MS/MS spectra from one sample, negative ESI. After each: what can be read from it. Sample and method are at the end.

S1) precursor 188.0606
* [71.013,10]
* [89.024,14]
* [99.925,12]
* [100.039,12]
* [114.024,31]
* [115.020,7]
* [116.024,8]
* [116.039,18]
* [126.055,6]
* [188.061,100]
Unassigned. Elutes at 61 s. Collision energy 57.

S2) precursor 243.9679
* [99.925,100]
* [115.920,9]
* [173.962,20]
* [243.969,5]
Reads as inorganic or metal-containing ion. Elutes at 61 s. Collision energy 57.

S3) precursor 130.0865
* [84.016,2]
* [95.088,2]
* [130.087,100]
Tentative composition C6H12NO2-. This scan alone may not settle the call. Elutes at 61 s. Collision energy 57.

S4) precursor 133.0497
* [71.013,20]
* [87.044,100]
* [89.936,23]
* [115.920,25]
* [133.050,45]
Tentative composition C5H9O4-. Elutes at 63 s. Collision energy 57.
Annotated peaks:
- 71.013 C3H3O2- (loss of C2H6O2)
- 87.044 C4H7O2- (loss of CH2O2)
- 133.050 precursor

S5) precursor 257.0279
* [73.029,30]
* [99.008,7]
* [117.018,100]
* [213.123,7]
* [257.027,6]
Tentative composition C10H9O8-. This scan alone may not settle the call. Elutes at 64 s. Collision energy 57.
Annotated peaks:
- 73.029 C3H5O2-
- 99.008 C4H3O3-
- 117.018 C4H5O4-
- 257.027 precursor

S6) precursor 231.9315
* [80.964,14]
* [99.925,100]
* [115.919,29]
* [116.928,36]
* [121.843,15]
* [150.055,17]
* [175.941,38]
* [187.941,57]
Reads as inorganic or metal-containing ion. Elutes at 64 s. Collision energy 57.

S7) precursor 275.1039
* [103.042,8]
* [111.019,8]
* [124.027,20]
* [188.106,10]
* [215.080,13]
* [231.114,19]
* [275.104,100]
Tentative composition C14H15N2O4-. This scan alone may not settle the call. Elutes at 66 s. Collision energy 57.
Annotated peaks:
- 111.019 C4H3N2O2-
- 188.106 C12H14NO- (loss of C2HNO3)
- 215.080 C12H11N2O2- (loss of C2H4O2)
- 231.114 C13H15N2O2- (loss of CO2)
- 275.104 precursor

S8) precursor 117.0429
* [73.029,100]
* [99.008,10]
Reads as multiply charged ion. Another ion of the same compound would help confirm this. The spectrum may be mixed. Elutes at 67 s. Collision energy 57.

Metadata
Instrument: Thermo Q Exactive HF hybrid Orbitrap
Preparation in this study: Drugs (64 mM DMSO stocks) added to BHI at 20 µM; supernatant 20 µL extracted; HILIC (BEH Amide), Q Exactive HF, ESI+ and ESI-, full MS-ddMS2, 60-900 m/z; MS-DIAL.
Medium: Brain Heart Infusion
Dose: 20 µM
Material: bacterial growth medium
Run type: medium control
Treatment: Diazepam
Study: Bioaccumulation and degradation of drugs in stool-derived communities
